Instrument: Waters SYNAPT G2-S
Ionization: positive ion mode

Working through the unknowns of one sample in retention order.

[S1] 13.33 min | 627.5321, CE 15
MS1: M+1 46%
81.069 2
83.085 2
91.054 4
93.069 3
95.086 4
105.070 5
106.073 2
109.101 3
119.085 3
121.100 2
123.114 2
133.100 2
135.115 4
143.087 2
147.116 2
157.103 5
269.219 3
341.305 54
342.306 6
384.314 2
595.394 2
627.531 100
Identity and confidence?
Tentative composition C41H71O4+.
Peaks: m/z 81.069 C6H9+; m/z 83.085 C6H11+; m/z 91.054 C7H7+; m/z 93.069 C7H9+; m/z 95.086 C7H11+; m/z 105.070 C8H9+; m/z 109.101 C8H13+; m/z 119.085 C9H11+; m/z 121.100 C9H13+; m/z 133.100 C10H13+; m/z 135.115 C10H15+; m/z 341.305 C21H41O3+; m/z 627.531 C41H71O4+ precursor

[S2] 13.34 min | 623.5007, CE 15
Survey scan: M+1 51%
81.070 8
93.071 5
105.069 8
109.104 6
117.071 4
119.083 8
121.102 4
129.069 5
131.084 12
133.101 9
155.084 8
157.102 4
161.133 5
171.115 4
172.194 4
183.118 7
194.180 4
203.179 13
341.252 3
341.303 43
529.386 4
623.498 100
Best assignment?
Tentative composition C41H67O4+. A better scan would help confirm this. Confidence 0.72.
Peaks: m/z 81.070 C6H9+; m/z 93.071 C7H9+; m/z 105.069 C8H9+; m/z 117.071 C9H9+; m/z 119.083 C9H11+; m/z 121.102 C9H13+; m/z 129.069 C10H9+; m/z 131.084 C10H11+; m/z 133.101 C10H13+; m/z 155.084 C12H11+; m/z 157.102 C12H13+; m/z 161.133 C12H17+; m/z 171.115 C13H15+; m/z 183.118 C14H15+; m/z 203.179 C15H23+; m/z 341.303 C21H41O3+; m/z 623.498 C41H67O4+ precursor

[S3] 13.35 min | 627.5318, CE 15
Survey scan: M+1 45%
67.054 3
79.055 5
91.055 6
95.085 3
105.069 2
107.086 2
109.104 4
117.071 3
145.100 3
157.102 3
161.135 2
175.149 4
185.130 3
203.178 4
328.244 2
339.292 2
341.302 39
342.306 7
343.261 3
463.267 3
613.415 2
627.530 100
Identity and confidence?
Tentative composition C41H71O4+.
Peaks: m/z 67.054 C5H7+; m/z 79.055 C6H7+; m/z 91.055 C7H7+; m/z 95.085 C7H11+; m/z 105.069 C8H9+; m/z 107.086 C8H11+; m/z 117.071 C9H9+; m/z 145.100 C11H13+; m/z 157.102 C12H13+; m/z 175.149 C13H19+; m/z 185.130 C14H17+; m/z 203.178 C15H23+; m/z 339.292 C21H39O3+; m/z 341.302 C21H41O3+; m/z 343.261 C23H35O2+; m/z 627.530 C41H71O4+ precursor

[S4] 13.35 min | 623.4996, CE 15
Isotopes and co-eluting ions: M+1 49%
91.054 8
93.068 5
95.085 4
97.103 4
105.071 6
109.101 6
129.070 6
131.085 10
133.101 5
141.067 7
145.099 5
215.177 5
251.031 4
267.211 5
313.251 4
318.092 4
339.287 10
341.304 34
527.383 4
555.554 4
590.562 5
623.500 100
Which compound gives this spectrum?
Tentative composition C41H67O4+. A better scan would help confirm this. Confidence 0.72.
Peaks: m/z 91.054 C7H7+; m/z 93.068 C7H9+; m/z 95.085 C7H11+; m/z 97.103 C7H13+; m/z 105.071 C8H9+; m/z 109.101 C8H13+; m/z 129.070 C10H9+; m/z 131.085 C10H11+; m/z 133.101 C10H13+; m/z 141.067 C11H9+; m/z 145.099 C11H13+; m/z 215.177 C16H23+; m/z 267.211 C20H27+; m/z 313.251 C22H33O+; m/z 339.287 C21H39O3+; m/z 341.304 C21H41O3+; m/z 623.500 C41H67O4+ precursor

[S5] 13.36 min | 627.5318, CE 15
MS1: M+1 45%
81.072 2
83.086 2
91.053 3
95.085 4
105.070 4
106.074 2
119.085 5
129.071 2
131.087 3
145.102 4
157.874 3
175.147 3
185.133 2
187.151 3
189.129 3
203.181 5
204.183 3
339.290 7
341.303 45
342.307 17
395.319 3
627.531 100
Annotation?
Tentative composition C41H71O4+.
Peaks: m/z 83.086 C6H11+; m/z 91.053 C7H7+; m/z 95.085 C7H11+; m/z 105.070 C8H9+; m/z 119.085 C9H11+; m/z 129.071 C10H9+; m/z 145.102 C11H13+; m/z 175.147 C13H19+; m/z 185.133 C14H17+; m/z 339.290 C21H39O3+; m/z 341.303 C21H41O3+; m/z 627.531 C41H71O4+ precursor

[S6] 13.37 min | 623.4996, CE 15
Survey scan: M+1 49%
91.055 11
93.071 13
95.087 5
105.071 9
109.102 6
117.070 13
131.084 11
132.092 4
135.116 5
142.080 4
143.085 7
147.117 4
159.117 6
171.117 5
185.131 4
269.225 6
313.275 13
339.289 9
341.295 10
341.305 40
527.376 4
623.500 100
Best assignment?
Tentative composition C41H67O4+. A better scan would help confirm this. Confidence 0.72.
Peaks: m/z 91.055 C7H7+; m/z 93.071 C7H9+; m/z 95.087 C7H11+; m/z 105.071 C8H9+; m/z 109.102 C8H13+; m/z 117.070 C9H9+; m/z 131.084 C10H11+; m/z 135.116 C10H15+; m/z 143.085 C11H11+; m/z 147.117 C11H15+; m/z 159.117 C12H15+; m/z 171.117 C13H15+; m/z 185.131 C14H17+; m/z 269.225 C20H29+; m/z 313.275 C19H37O3+; m/z 339.289 C21H39O3+; m/z 341.305 C21H41O3+; m/z 623.500 C41H67O4+ precursor

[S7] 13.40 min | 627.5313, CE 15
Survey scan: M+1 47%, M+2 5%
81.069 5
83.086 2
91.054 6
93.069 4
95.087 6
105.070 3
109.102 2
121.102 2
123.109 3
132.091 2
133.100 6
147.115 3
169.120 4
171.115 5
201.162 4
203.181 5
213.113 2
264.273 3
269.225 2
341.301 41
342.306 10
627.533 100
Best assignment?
Tentative composition C41H71O4+. A better scan would help confirm this. Confidence 0.72.
Peaks: m/z 81.069 C6H9+; m/z 83.086 C6H11+; m/z 91.054 C7H7+; m/z 93.069 C7H9+; m/z 95.087 C7H11+; m/z 105.070 C8H9+; m/z 109.102 C8H13+; m/z 121.102 C9H13+; m/z 133.100 C10H13+; m/z 147.115 C11H15+; m/z 169.120 C10H17O2+; m/z 171.115 C13H15+; m/z 201.162 C15H21+; m/z 203.181 C15H23+; m/z 213.113 C11H17O4+; m/z 269.225 C20H29+; m/z 341.301 C21H41O3+; m/z 627.533 C41H71O4+ precursor

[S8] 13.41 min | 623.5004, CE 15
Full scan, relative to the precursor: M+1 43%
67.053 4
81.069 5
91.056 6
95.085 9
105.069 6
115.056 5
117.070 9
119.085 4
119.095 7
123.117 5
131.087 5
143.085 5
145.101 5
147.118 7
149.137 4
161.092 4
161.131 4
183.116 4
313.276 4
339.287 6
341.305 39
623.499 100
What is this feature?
Tentative composition C41H67O4+. A better scan would help confirm this. Confidence 0.72.
Peaks: m/z 67.053 C5H7+; m/z 81.069 C6H9+; m/z 95.085 C7H11+; m/z 105.069 C8H9+; m/z 115.056 C9H7+; m/z 117.070 C9H9+; m/z 119.085 C9H11+; m/z 123.117 C9H15+; m/z 143.085 C11H11+; m/z 145.101 C11H13+; m/z 147.118 C11H15+; m/z 161.131 C12H17+; m/z 183.116 C14H15+; m/z 313.276 C19H37O3+; m/z 339.287 C21H39O3+; m/z 341.305 C21H41O3+; m/z 623.499 C41H67O4+ precursor

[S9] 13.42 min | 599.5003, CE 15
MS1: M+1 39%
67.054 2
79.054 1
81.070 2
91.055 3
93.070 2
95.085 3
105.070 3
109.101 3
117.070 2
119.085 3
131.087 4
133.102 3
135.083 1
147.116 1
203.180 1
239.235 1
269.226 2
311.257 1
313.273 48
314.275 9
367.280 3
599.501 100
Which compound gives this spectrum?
Tentative composition C37H68NaO4+. This ion alone may not settle the call. Confidence 0.85.
Peaks: m/z 91.055 C7H7+; m/z 93.070 C7H9+; m/z 95.085 C7H11+; m/z 105.070 C8H9+; m/z 109.101 C8H13+; m/z 117.070 C9H9+; m/z 119.085 C9H11+; m/z 131.087 C10H11+; m/z 133.102 C10H13+; m/z 269.226 C20H29+; m/z 313.273 C19H37O3+; m/z 599.501 C37H68NaO4+ precursor

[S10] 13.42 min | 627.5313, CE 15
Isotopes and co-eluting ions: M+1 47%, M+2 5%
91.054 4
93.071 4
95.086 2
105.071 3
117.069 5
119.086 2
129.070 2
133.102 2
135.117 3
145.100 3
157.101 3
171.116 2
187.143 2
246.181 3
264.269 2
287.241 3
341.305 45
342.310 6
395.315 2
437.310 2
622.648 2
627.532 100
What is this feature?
Tentative composition C41H71O4+. Confidence 0.57.
Peaks: m/z 91.054 C7H7+; m/z 95.086 C7H11+; m/z 105.071 C8H9+; m/z 117.069 C9H9+; m/z 119.086 C9H11+; m/z 129.070 C10H9+; m/z 133.102 C10H13+; m/z 135.117 C10H15+; m/z 145.100 C11H13+; m/z 157.101 C12H13+; m/z 171.116 C13H15+; m/z 341.305 C21H41O3+; m/z 395.315 C24H43O4+; m/z 627.532 C41H71O4+ precursor

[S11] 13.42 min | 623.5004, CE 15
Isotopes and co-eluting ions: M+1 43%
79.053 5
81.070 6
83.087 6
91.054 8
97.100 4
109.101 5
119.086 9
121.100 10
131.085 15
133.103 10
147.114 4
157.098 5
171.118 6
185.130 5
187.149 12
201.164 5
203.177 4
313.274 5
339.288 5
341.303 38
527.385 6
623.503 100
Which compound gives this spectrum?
Tentative composition C41H67O4+. Class: Glycerolipids. Confidence 0.74.
Peaks: m/z 79.053 C6H7+; m/z 81.070 C6H9+; m/z 83.087 C6H11+; m/z 91.054 C7H7+; m/z 97.100 C7H13+; m/z 109.101 C8H13+; m/z 119.086 C9H11+; m/z 121.100 C9H13+; m/z 131.085 C10H11+; m/z 171.118 C13H15+; m/z 185.130 C14H17+; m/z 187.149 C14H19+; m/z 201.164 C15H21+; m/z 203.177 C15H23+; m/z 313.274 C19H37O3+; m/z 339.288 C21H39O3+; m/z 341.303 C21H41O3+; m/z 623.503 C41H67O4+ precursor

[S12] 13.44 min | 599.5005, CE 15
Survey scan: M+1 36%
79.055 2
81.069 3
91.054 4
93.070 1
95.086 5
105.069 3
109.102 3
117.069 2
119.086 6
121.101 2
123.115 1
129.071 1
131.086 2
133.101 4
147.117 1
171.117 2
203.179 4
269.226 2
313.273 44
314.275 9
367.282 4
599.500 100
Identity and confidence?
Tentative composition C37H68NaO4+. This ion alone may not settle the call. Confidence 0.90.
Peaks: m/z 91.054 C7H7+; m/z 95.086 C7H11+; m/z 109.102 C8H13+; m/z 117.069 C9H9+; m/z 119.086 C9H11+; m/z 121.101 C9H13+; m/z 131.086 C10H11+; m/z 133.101 C10H13+; m/z 203.179 C15H23+; m/z 313.273 C19H37O3+; m/z 599.500 C37H68NaO4+ precursor

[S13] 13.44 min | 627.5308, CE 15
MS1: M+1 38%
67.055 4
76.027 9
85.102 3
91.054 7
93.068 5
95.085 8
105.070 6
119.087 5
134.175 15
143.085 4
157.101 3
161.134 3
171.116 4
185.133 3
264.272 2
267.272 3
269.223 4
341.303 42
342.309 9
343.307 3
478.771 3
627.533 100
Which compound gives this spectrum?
Tentative composition C41H71O4+. A better scan would help confirm this. Confidence 0.72.
Peaks: m/z 67.055 C5H7+; m/z 85.102 C6H13+; m/z 91.054 C7H7+; m/z 93.068 C7H9+; m/z 95.085 C7H11+; m/z 105.070 C8H9+; m/z 143.085 C11H11+; m/z 157.101 C12H13+; m/z 161.134 C12H17+; m/z 171.116 C13H15+; m/z 185.133 C14H17+; m/z 269.223 C20H29+; m/z 341.303 C21H41O3+; m/z 627.533 C41H71O4+ precursor

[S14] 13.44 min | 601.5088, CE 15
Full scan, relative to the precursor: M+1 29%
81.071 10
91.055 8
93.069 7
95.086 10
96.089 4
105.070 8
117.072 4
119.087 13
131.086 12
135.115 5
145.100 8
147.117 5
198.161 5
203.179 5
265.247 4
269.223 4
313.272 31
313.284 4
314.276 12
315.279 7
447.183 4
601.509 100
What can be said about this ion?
Tentative composition C39H67O4+. The selected precursor is its M+2 isotope peak. Confidence 0.60.

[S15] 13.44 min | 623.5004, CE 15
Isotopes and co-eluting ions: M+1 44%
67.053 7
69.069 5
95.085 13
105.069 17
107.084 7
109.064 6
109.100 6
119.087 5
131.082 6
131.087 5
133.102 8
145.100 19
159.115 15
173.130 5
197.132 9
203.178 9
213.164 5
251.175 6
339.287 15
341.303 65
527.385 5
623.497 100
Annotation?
Tentative composition C41H67O4+. A better scan would help confirm this. Confidence 0.72.
Peaks: m/z 67.053 C5H7+; m/z 69.069 C5H9+; m/z 95.085 C7H11+; m/z 105.069 C8H9+; m/z 107.084 C8H11+; m/z 109.064 C7H9O+; m/z 109.100 C8H13+; m/z 131.087 C10H11+; m/z 133.102 C10H13+; m/z 145.100 C11H13+; m/z 159.115 C12H15+; m/z 173.130 C13H17+; m/z 197.132 C15H17+; m/z 203.178 C15H23+; m/z 213.164 C16H21+; m/z 251.175 C19H23+; m/z 339.287 C21H39O3+; m/z 341.303 C21H41O3+; m/z 623.497 C41H67O4+ precursor

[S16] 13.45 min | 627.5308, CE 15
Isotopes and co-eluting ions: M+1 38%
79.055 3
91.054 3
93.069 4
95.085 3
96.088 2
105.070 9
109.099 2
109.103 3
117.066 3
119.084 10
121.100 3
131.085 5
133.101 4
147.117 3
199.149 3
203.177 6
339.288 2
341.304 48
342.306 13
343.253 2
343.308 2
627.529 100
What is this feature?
Tentative composition C41H71O4+.
Peaks: m/z 79.055 C6H7+; m/z 91.054 C7H7+; m/z 93.069 C7H9+; m/z 95.085 C7H11+; m/z 105.070 C8H9+; m/z 119.084 C9H11+; m/z 121.100 C9H13+; m/z 131.085 C10H11+; m/z 133.101 C10H13+; m/z 147.117 C11H15+; m/z 199.149 C15H19+; m/z 203.177 C15H23+; m/z 339.288 C21H39O3+; m/z 341.304 C21H41O3+; m/z 627.529 C41H71O4+ precursor

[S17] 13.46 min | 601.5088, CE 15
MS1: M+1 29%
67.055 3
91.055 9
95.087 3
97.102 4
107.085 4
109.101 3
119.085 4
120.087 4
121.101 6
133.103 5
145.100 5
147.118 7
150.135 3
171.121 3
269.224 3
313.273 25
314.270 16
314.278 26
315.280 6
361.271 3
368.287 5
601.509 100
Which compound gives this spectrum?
Tentative composition C39H67O4+. The selected precursor is its M+2 isotope peak. Confidence 0.58.

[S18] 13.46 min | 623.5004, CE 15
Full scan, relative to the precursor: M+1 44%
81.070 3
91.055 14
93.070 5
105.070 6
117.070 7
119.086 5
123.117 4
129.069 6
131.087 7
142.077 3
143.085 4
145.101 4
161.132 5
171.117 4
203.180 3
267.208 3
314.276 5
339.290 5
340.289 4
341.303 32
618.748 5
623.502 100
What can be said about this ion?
Tentative composition C41H67O4+. A better scan would help confirm this. Confidence 0.72.
Peaks: m/z 81.070 C6H9+; m/z 91.055 C7H7+; m/z 93.070 C7H9+; m/z 105.070 C8H9+; m/z 117.070 C9H9+; m/z 119.086 C9H11+; m/z 123.117 C9H15+; m/z 129.069 C10H9+; m/z 131.087 C10H11+; m/z 143.085 C11H11+; m/z 145.101 C11H13+; m/z 161.132 C12H17+; m/z 171.117 C13H15+; m/z 203.180 C15H23+; m/z 267.208 C20H27+; m/z 339.290 C21H39O3+; m/z 341.303 C21H41O3+; m/z 623.502 C41H67O4+ precursor

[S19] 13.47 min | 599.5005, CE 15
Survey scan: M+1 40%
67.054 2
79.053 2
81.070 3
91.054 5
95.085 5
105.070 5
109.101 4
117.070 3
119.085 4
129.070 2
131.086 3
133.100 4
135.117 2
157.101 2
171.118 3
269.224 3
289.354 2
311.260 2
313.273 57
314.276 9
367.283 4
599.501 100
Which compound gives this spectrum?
Tentative composition C37H68NaO4+. This ion alone may not settle the call. Confidence 0.73.
Peaks: m/z 81.070 C6H9+; m/z 91.054 C7H7+; m/z 95.085 C7H11+; m/z 105.070 C8H9+; m/z 109.101 C8H13+; m/z 117.070 C9H9+; m/z 119.085 C9H11+; m/z 131.086 C10H11+; m/z 133.100 C10H13+; m/z 171.118 C13H15+; m/z 311.260 C19H35O3+; m/z 313.273 C19H37O3+; m/z 599.501 C37H68NaO4+ precursor

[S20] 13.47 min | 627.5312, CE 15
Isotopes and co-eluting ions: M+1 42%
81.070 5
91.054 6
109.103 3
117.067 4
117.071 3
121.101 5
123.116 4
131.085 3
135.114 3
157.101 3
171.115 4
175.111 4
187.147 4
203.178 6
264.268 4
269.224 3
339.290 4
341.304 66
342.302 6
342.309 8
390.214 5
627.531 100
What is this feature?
Tentative composition C41H71O4+. A better scan would help confirm this. Confidence 0.72.
Peaks: m/z 81.070 C6H9+; m/z 91.054 C7H7+; m/z 117.071 C9H9+; m/z 121.101 C9H13+; m/z 123.116 C9H15+; m/z 131.085 C10H11+; m/z 171.115 C13H15+; m/z 175.111 C12H15O+; m/z 187.147 C14H19+; m/z 203.178 C15H23+; m/z 269.224 C20H29+; m/z 339.290 C21H39O3+; m/z 341.304 C21H41O3+; m/z 627.531 C41H71O4+ precursor

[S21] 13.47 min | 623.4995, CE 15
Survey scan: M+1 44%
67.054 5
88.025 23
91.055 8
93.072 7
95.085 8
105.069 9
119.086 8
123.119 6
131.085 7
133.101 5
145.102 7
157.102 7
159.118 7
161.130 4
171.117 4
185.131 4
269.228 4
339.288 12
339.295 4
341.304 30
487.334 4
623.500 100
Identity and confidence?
Tentative composition C41H67O4+. A better scan would help confirm this. Confidence 0.72.
Peaks: m/z 67.054 C5H7+; m/z 91.055 C7H7+; m/z 95.085 C7H11+; m/z 105.069 C8H9+; m/z 119.086 C9H11+; m/z 131.085 C10H11+; m/z 133.101 C10H13+; m/z 145.102 C11H13+; m/z 157.102 C12H13+; m/z 161.130 C12H17+; m/z 171.117 C13H15+; m/z 185.131 C14H17+; m/z 269.228 C20H29+; m/z 339.288 C21H39O3+; m/z 341.304 C21H41O3+; m/z 623.500 C41H67O4+ precursor

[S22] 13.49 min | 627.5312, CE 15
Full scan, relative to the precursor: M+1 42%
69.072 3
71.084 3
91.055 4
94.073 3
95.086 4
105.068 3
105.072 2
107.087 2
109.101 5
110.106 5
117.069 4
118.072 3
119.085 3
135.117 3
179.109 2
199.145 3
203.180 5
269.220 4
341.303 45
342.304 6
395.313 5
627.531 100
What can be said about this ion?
Tentative composition C41H71O4+. A better scan would help confirm this. Confidence 0.72.
Peaks: m/z 71.084 C5H11+; m/z 91.055 C7H7+; m/z 95.086 C7H11+; m/z 105.068 C8H9+; m/z 109.101 C8H13+; m/z 117.069 C9H9+; m/z 119.085 C9H11+; m/z 135.117 C10H15+; m/z 199.145 C15H19+; m/z 203.180 C15H23+; m/z 341.303 C21H41O3+; m/z 395.313 C24H43O4+; m/z 627.531 C41H71O4+ precursor
